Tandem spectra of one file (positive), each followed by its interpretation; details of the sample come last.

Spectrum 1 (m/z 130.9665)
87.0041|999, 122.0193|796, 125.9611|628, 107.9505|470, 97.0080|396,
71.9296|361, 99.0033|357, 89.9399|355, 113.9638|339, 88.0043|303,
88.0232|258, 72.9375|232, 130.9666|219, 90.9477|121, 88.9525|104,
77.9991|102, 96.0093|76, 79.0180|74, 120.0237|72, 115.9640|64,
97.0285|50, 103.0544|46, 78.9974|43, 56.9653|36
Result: Probably not a sample metabolite as such: iron adduct ion, FeC2H5NO2+. (p = 0.97). Elutes at 3.5 min.

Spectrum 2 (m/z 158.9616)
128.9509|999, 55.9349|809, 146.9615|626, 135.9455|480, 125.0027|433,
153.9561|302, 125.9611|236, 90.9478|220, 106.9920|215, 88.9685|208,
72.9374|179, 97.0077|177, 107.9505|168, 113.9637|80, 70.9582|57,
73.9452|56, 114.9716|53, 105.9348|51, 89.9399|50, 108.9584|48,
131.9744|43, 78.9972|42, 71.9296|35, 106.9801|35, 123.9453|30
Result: Likely inorganic or metal-containing ion. (p = 0.80). Elutes at 3.6 min.

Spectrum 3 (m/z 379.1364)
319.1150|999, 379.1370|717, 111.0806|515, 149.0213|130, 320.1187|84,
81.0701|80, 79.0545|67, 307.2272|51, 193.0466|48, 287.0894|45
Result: [M+Na]+ of C17H24O8, probably COC(C=CC(OC(C)=O)C(C)OC(C)=O)C(O)C1CC=CC(=O)O1. (p = 0.84). Elutes at 3.7 min.
Assigned peaks: 79.0545 C6H7+; 81.0701 C6H9+; 111.0806 C7H11O+; 149.0213 C6H6NaO3+; 193.0466 C8H10NaO4+; 287.0894 C14H16NaO5+; 319.1150 C15H20NaO6+; 379.1370 precursor
Chance of each structure for C17H24O8 [M+Na]+: COC(C=CC(OC(C)=O)C(C)OC(C)=O)C(O)C1CC=CC(=O)O1: 84%; something else: 16%

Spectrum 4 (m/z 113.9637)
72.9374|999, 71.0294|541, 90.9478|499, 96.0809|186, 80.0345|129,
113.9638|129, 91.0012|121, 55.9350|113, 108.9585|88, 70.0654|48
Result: Probably not a sample metabolite as such: iron adduct ion, FeC2H4NO+. (p = 0.97). Elutes at 3.7 min.

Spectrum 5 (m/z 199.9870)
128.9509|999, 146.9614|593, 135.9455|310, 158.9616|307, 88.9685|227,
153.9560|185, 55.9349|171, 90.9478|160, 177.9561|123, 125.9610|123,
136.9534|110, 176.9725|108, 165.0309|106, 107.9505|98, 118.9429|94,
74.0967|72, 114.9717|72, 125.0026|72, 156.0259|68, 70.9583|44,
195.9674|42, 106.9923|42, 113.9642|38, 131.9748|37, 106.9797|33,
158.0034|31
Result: Likely inorganic or metal-containing ion. (p = 0.80). Elutes at 3.8 min.

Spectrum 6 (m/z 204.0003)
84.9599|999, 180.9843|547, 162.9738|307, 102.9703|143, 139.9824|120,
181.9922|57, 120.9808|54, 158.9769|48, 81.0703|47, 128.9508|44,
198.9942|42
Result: Likely inorganic or metal-containing ion. (p = 0.80). Elutes at 3.8 min.

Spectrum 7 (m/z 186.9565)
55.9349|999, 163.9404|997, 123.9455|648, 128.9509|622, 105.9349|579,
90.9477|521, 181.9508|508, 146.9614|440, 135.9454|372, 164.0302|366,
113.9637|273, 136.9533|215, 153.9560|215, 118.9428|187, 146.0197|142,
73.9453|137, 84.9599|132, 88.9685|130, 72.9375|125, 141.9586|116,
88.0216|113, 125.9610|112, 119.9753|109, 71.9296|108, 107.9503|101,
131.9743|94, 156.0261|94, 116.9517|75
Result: Likely inorganic or metal-containing ion. (p = 0.80). Elutes at 3.8 min.

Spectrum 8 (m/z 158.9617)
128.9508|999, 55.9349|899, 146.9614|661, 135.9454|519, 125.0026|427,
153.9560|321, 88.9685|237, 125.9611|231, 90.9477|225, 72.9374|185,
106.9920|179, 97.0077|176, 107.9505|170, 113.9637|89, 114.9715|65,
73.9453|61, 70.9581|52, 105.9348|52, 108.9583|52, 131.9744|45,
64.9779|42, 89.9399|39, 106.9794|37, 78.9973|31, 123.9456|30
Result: Likely inorganic or metal-containing ion. (p = 0.80). Elutes at 3.8 min.

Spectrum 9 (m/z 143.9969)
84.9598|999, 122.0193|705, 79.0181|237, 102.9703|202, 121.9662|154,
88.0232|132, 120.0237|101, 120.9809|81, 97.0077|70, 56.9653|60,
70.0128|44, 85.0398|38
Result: Likely inorganic or metal-containing ion. A better scan would help confirm this. (p = 0.78). Elutes at 3.8 min.

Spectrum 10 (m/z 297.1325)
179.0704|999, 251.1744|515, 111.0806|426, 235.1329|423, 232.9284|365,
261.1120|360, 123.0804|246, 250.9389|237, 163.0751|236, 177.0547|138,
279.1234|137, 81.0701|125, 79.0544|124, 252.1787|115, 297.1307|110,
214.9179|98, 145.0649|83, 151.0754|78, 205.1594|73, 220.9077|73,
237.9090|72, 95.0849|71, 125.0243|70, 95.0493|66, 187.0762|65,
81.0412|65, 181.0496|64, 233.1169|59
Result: Best ion formula, uncertain: C15H21O6+. Possibly formed in the source. (p = 0.77). Elutes at 3.8 min.
Assigned peaks: 79.0544 C6H7+; 81.0701 C6H9+; 95.0493 C6H7O+; 95.0849 C7H11+; 111.0806 C7H11O+; 123.0804 C8H11O+; 125.0243 C6H5O3+; 145.0649 C10H9O+; 151.0754 C9H11O2+; 163.0751 C10H11O2+; 177.0547 C10H9O3+; 179.0704 C10H11O3+; 181.0496 C9H9O4+; 187.0762 C12H11O2+; 233.1169 C14H17O3+; 235.1329 C14H19O3+; 261.1120 C15H17O4+; 279.1234 C15H19O5+; 297.1307 precursor

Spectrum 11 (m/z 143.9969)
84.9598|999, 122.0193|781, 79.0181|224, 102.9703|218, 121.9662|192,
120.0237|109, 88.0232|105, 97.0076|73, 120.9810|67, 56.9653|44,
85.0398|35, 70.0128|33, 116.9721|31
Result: Likely inorganic or metal-containing ion. A better scan would help confirm this. (p = 0.78). Elutes at 4.1 min.

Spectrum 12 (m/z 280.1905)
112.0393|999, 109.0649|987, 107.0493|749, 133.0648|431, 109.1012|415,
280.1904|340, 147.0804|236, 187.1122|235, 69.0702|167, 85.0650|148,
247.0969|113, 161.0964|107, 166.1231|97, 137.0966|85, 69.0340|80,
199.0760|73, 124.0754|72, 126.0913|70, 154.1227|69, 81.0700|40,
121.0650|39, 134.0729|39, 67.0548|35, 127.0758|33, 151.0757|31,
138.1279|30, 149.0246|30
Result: Best ion formula, uncertain: C16H26NO3+. (p = 0.54). Elutes at 4.1 min.
Assigned peaks: 69.0340 C4H5O+; 69.0702 C5H9+; 81.0700 C6H9+; 85.0650 C5H9O+; 107.0493 C7H7O+; 109.0649 C7H9O+; 109.1012 C8H13+; 112.0393 C5H6NO2+; 124.0754 C7H10NO+; 126.0913 C7H12NO+; 133.0648 C9H9O+; 137.0966 C9H13O+; 147.0804 C10H11O+; 154.1227 C9H16NO+; 161.0964 C11H13O+; 166.1231 C10H16NO+; 187.1122 C13H15O+; 280.1904 precursor

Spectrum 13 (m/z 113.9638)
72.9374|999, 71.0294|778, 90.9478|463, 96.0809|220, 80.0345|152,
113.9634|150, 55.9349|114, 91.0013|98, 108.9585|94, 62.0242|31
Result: Probably not a sample metabolite as such: iron adduct ion, FeC2H4NO+. (p = 0.97). Elutes at 4.1 min.

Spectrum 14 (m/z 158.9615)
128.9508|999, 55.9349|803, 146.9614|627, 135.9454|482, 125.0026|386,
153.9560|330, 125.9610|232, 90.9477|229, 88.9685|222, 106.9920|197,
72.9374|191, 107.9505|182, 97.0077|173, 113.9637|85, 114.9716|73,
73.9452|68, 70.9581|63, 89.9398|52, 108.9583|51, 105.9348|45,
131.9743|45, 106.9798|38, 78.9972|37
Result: Likely inorganic or metal-containing ion. (p = 0.80). Elutes at 4.2 min.

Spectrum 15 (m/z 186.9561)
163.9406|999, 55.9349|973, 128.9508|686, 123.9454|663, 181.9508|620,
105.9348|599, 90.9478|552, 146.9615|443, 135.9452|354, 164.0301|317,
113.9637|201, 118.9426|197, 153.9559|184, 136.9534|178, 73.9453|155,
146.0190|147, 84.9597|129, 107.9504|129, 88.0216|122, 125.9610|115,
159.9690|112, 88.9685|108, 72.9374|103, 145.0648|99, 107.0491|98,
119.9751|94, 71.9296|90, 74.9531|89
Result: Likely inorganic or metal-containing ion. (p = 0.80). Elutes at 4.2 min.

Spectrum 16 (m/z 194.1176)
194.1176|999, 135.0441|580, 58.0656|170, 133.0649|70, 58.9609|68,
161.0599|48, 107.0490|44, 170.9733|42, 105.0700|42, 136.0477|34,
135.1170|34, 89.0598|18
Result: [M]+ of C11H16NO2; best candidate, uncertain: (4-carboxyphenyl)methyl-trimethylazanium, C[N+](C)(C)Cc1ccc(C(=O)O)cc1. (p = 0.53). Elutes at 4.3 min.
Assigned peaks: 58.0656 C3H8N+; 105.0700 C8H9+; 107.0490 C7H7O+; 133.0649 C9H9O+; 135.0441 C8H7O2+; 135.1170 C10H15+; 194.1176 precursor
Chance of each structure for C11H16NO2 [M]+: (4-carboxyphenyl)methyl-trimethylazanium, C[N+](C)(C)Cc1ccc(C(=O)O)cc1: 53%; (3-carboxyphenyl)methyl-trimethylazanium, C[N+](C)(C)Cc1cccc(C(=O)O)c1: 6%; something else: 41%

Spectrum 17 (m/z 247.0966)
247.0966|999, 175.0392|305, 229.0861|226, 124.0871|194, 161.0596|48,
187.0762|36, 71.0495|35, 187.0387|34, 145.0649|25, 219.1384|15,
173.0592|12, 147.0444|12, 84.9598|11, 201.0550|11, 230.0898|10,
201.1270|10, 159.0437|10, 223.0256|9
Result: [M+H]+ of C14H14O4; best candidate, uncertain: Marmesin, CC(C)(O)C1Cc2cc3ccc(=O)oc3cc2O1. Likely class: Coumarins and derivatives. (p = 0.57). Elutes at 4.3 min.
Assigned peaks: 71.0495 C4H7O+; 145.0649 C10H9O+; 161.0596 C10H9O2+; 173.0592 C11H9O2+; 175.0392 C10H7O3+; 187.0387 C11H7O3+; 187.0762 C12H11O2+; 229.0861 C14H13O3+; 247.0966 precursor
Chance of each structure for C14H14O4 [M+H]+: Marmesin, CC(C)(O)C1Cc2cc3ccc(=O)oc3cc2O1: 57%; Aegelinol, CC1(C)Oc2cc3oc(=O)ccc3cc2CC1O: 7%; CC1(C)Oc2ccc3oc(=O)ccc3c2CC1O: 3%; something else: 33%

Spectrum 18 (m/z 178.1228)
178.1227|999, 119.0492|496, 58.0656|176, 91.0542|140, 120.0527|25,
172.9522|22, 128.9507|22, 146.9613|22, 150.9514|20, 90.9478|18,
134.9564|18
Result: Composition C11H16NO+; not identified further. A better scan would help confirm this. (p = 0.98). Elutes at 4.3 min.
Assigned peaks: 58.0656 C3H8N+; 91.0542 C7H7+; 119.0492 C8H7O+; 178.1227 precursor
Chance of each structure for C11H16NO [M]+: (2-formylphenyl)methyl-trimethylazanium, C[N+](C)(C)Cc1ccccc1C=O: 21%; trimethyl(phenacyl)azanium, C[N+](C)(C)CC(=O)c1ccccc1: 12%; (3-formylphenyl)methyl-trimethylazanium, C[N+](C)(C)Cc1cccc(C=O)c1: 9%; (4-formylphenyl)methyl-trimethylazanium, C[N+](C)(C)Cc1ccc(C=O)cc1: 5%; something else: 53%

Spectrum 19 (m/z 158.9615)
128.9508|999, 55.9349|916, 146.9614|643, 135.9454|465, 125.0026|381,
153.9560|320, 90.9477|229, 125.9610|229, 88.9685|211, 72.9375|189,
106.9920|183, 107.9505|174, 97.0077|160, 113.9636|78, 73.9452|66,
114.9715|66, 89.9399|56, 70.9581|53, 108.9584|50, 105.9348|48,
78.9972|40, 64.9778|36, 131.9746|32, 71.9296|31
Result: Likely inorganic or metal-containing ion. (p = 0.80). Elutes at 4.3 min.

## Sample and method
Acquired on: Q-Exactive plus
Run details: material: NIH standard mixture; run type: standard; method: MS1 resolution 17K, TOP4; dose: concentration level 1
Study: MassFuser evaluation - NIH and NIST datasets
